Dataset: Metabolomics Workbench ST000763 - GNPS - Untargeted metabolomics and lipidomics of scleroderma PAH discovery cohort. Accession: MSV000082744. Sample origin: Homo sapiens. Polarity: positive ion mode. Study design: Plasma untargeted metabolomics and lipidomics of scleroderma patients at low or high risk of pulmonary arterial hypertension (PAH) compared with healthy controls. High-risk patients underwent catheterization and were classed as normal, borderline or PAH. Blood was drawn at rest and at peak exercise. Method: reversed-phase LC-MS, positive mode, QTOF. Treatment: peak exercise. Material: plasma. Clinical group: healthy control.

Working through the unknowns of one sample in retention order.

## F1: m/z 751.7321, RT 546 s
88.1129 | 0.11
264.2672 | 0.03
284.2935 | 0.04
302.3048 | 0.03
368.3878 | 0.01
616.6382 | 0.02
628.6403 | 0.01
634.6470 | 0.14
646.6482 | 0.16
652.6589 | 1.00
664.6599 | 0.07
By mass alone: 88.1129 C5H14N+. Ranked ion formulas (unconfirmed): C47H95N2O4+ (96% of fragment height). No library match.

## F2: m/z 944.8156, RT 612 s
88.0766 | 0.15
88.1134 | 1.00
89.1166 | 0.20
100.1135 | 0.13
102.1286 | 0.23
By mass alone: 102.1286 C6H16N+, 88.1134 C5H14N+, 88.0766 C4H10NO+. No confident formula. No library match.

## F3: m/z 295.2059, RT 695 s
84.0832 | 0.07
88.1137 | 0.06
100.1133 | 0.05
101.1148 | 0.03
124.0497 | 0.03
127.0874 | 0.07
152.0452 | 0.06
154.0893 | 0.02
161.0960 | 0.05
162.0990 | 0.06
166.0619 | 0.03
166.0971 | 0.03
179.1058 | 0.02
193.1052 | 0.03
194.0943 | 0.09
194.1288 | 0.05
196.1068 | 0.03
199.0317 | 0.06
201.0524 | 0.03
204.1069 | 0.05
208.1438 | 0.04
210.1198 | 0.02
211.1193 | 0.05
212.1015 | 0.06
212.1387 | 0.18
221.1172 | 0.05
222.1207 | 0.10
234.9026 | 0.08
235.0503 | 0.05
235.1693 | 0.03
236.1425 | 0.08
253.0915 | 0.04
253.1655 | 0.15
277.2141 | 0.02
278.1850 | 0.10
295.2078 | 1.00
By mass alone: 100.1133 C6H14N+. No confident formula. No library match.

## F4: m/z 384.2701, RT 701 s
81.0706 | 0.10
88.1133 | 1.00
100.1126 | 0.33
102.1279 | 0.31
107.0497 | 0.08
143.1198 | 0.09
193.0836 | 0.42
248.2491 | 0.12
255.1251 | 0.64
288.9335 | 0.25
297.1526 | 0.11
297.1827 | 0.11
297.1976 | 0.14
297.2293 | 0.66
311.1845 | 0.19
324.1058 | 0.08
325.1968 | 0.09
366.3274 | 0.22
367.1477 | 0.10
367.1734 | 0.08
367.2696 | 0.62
By mass alone: 102.1279 C6H16N+, 100.1126 C6H14N+, 88.1133 C5H14N+, 81.0706 C6H9+. No confident formula. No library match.

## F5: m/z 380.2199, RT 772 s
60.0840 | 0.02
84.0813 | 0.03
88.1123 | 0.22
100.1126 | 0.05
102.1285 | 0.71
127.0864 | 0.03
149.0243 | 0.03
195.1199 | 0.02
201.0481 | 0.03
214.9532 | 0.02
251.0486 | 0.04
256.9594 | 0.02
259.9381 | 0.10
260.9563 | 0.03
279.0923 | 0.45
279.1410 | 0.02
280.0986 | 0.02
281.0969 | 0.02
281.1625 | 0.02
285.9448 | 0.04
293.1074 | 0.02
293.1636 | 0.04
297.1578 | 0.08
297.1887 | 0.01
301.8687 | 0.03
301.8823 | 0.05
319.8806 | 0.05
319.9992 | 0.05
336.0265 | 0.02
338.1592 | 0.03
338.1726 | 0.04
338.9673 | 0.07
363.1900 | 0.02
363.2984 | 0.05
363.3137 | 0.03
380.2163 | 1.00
By mass alone: 102.1285 C6H16N+, 100.1126 C6H14N+, 88.1123 C5H14N+. No confident formula. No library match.

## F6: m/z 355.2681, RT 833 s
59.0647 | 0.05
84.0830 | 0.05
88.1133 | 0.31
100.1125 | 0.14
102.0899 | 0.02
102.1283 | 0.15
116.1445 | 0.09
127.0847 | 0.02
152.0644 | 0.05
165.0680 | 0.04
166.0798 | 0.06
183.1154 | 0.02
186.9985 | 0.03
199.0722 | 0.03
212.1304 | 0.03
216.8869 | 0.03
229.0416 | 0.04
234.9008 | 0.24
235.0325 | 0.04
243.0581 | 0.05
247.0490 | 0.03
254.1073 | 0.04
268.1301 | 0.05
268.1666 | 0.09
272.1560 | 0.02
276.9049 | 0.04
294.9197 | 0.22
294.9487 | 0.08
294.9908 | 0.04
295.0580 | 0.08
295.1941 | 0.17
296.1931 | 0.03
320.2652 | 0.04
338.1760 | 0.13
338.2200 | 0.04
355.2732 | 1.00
By mass alone: 116.1445 C7H18N+, 102.1283 C6H16N+, 100.1125 C6H14N+, 88.1133 C5H14N+. No confident formula. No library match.

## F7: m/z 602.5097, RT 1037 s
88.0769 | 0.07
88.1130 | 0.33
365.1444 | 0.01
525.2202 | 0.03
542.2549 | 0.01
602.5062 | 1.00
By mass alone: 88.1130 C5H14N+, 88.0769 C4H10NO+. Ranked ion formulas (unconfirmed): C38H68NO4+ (71% of fragment height). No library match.

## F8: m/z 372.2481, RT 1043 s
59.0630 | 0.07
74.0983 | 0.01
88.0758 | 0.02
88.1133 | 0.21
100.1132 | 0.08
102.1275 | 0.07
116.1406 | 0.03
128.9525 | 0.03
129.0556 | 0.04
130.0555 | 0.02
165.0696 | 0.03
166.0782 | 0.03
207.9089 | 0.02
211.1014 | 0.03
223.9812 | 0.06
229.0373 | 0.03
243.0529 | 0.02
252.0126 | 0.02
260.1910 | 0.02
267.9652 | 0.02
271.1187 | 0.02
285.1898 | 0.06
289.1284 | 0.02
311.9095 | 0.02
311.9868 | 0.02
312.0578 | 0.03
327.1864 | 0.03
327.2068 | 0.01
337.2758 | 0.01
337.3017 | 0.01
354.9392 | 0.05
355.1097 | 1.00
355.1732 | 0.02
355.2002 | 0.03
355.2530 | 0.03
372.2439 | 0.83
By mass alone: 102.1275 C6H16N+, 100.1132 C6H14N+, 88.1133 C5H14N+. No confident formula. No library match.
